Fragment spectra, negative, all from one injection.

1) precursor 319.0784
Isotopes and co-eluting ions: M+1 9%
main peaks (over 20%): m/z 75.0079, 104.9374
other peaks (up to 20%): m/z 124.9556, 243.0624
Tentative composition C11H15N2O9-. This scan alone may not settle the call. Retention 110 s. CE 57.
Peak assignments: m/z 75.0079 C2H3O3- | m/z 243.0624 C9H11N2O6-

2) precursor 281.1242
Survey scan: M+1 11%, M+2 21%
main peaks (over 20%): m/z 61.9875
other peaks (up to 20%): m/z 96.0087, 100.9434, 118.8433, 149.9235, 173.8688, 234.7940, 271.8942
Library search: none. Ranked ion formulas (unconfirmed): C12H17N4O4- (42% of fragment height). Fragments with one fitting formula: 96.0087 C4H2NO2-. Retention 56 s. CE 57.

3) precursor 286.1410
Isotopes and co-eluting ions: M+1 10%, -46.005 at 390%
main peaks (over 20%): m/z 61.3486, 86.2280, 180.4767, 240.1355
Composition C12H20N3O5-; not identified further. This ion alone may not settle the call. Some main peaks are unassigned, so the spectrum may be mixed. Retention 54 s. CE 57.

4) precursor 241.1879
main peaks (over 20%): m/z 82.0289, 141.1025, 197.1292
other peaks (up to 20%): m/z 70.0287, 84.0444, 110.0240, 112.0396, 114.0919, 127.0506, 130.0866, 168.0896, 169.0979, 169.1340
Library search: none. No formula scored well. The spectrum may be mixed. Retention 97 s. CE 57.

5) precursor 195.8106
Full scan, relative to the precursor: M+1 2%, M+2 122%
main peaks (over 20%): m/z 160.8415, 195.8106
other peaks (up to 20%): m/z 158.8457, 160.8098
Reads as inorganic or metal-containing ion. Retention 136 s. CE 57.

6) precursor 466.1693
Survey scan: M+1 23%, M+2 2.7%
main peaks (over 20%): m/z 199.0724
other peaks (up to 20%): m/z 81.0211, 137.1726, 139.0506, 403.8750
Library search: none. Ranked ion formulas (unconfirmed): C15H33NO13P- (74% of fragment height). Retention 103 s. CE 57.

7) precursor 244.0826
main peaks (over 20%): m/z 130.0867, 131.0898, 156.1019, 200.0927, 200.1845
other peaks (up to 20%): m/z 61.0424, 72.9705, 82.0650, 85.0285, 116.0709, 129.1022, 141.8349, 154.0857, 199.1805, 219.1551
Tentative composition C10H14NO6-. The spectrum may be mixed. Retention 121 s. CE 57.

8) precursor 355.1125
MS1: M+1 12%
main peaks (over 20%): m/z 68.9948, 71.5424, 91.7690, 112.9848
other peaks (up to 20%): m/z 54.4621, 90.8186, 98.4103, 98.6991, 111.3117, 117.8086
C13H18F3N2O6-; most likely C11H18N2O4 as [M+CF3COO]-. No structure assigned. Likely class: Carboxylic acids and derivatives. This ion alone may not settle the call. Retention 90 s. CE 57.
Peak assignments: m/z 68.9948 CF3- | m/z 112.9848 C2F3O2-

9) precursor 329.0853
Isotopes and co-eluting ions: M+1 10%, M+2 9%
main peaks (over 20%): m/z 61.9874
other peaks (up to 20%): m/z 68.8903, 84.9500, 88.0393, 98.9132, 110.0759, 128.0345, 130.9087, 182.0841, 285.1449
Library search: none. Ranked ion formulas (unconfirmed): C13H12F3N4O3- (52% of fragment height). Fragments with one fitting formula: 128.0345 C5H6NO3-, 88.0393 C3H6NO2-. Retention 104 s. CE 57.

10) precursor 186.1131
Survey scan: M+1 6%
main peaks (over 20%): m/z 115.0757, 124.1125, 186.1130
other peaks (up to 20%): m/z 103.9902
C9H16NO3-; most likely C9H17NO3 as [M-H]-. No structure assigned. Retention 108 s. CE 57.
Peak assignments: m/z 115.0757 C6H11O2- | m/z 124.1125 C8H14N- | m/z 186.1130 C9H16NO3- precursor

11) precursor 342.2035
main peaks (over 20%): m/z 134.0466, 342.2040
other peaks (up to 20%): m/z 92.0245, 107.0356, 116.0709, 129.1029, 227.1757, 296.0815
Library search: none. No formula scored well. Fragments with one fitting formula: 116.0709 C5H10NO2-. The spectrum may be mixed. Retention 51 s. CE 57.

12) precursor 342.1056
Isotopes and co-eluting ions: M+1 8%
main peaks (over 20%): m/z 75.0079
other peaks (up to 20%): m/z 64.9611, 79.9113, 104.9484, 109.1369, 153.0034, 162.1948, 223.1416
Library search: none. Ranked ion formulas (unconfirmed): C11H20NO11- (43% of fragment height); C10H21N3O8P- (53% of fragment height). Fragments with one fitting formula: 75.0079 C2H3O3-. Retention 107 s. CE 57.

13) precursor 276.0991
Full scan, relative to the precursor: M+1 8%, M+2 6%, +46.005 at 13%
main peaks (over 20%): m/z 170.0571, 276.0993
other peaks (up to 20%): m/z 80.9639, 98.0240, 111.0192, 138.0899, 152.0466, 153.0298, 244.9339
C13H14N3O4-; most likely C13H15N3O4 as [M-H]-. No structure assigned. Likely class: Carboxylic acids and derivatives. Retention 100 s. CE 57.
Peak assignments: m/z 98.0240 C4H4NO2- | m/z 111.0192 C4H3N2O2- | m/z 153.0298 C6H5N2O3- | m/z 276.0993 C13H14N3O4- precursor
Possible structures for C13H15N3O4 [M-H]- (probability): 0.18 NC(=O)CC1NC(=O)C(Cc2ccc(O)cc2)NC1=O (in silico) | 0.03 O=C1CNC(=O)C(Cc2ccc(O)cc2)NC(=O)CN1 (in silico) | 0.79 something else

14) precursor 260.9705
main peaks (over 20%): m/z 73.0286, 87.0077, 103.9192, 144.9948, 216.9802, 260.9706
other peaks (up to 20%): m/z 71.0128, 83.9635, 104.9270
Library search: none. Ranked ion formulas (unconfirmed): C8H5O8S- (74% of fragment height). If right, neutral C8H6O8S, [M-H]-. If C8H5O8S-: main product ions: 216.9802 C7H5O6S-, 144.9948 C5H5O3S-. Mass differences fit CO2 to 216.9802. Retention 58 s. CE 57.

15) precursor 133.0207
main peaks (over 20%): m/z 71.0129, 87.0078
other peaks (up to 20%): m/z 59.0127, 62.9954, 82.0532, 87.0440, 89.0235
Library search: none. No formula scored well. Fragments with one fitting formula: 87.0440 C4H7O2-, 71.0129 C3H3O2-. The spectrum may be mixed. Retention 82 s. CE 57.

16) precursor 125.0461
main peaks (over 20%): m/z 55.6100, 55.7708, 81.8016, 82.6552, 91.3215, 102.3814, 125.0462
Composition C4H5N4O-; not identified further. This scan alone may not settle the call. Some main peaks are unassigned, so the spectrum may be mixed. Retention 90 s. CE 57.

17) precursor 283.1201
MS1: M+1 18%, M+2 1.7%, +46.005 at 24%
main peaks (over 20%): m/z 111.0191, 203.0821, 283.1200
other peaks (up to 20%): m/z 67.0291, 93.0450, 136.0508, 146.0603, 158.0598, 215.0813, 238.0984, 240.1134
[M-H]- of C15H16N4O2; probably CYCLO(-HIS-PHE), O=C1NC(Cc2cnc[nH]2)C(=O)NC1Cc1ccccc1 or a near isomer. Likely class: Carboxylic acids and derivatives. Retention 123 s. CE 57.
Peak assignments: m/z 67.0291 C3H3N2- | m/z 93.0450 C5H5N2- | m/z 111.0191 C4H3N2O2- | m/z 136.0508 C6H6N3O- | m/z 146.0603 C9H8NO- | m/z 158.0598 C10H8NO- | m/z 203.0821 C11H11N2O2- | m/z 215.0813 C12H11N2O2- | m/z 238.0984 C14H12N3O- | m/z 240.1134 C14H14N3O- | m/z 283.1200 C15H15N4O2- precursor
Possible structures for C15H16N4O2 [M-H]- (probability): 0.74 CYCLO(-HIS-PHE), O=C1NC(Cc2cnc[nH]2)C(=O)NC1Cc1ccccc1 | 0.26 something else

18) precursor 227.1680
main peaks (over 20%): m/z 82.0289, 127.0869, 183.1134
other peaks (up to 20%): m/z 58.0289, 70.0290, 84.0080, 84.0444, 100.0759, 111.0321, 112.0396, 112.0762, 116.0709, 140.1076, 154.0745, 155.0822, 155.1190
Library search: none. No formula scored well. The spectrum may be mixed. Retention 116 s. CE 57.

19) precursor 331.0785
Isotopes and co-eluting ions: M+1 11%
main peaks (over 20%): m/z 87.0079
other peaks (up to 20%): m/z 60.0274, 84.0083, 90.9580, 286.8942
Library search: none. No formula scored well. Fragments with one fitting formula: 87.0079 C3H3O3-, 84.0083 C3H2NO2-. Retention 100 s. CE 57.

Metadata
MS platform: Thermo Q Exactive HF hybrid Orbitrap
Dose: 20 µM
Run type: medium control
Medium: Brain Heart Infusion
Material: bacterial growth medium
Run details: sample source: bacterial growth media; chromatography: HILIC; ACQUITY UPLC BEH Amide (150 x 2.1mm,1.7um)
Project: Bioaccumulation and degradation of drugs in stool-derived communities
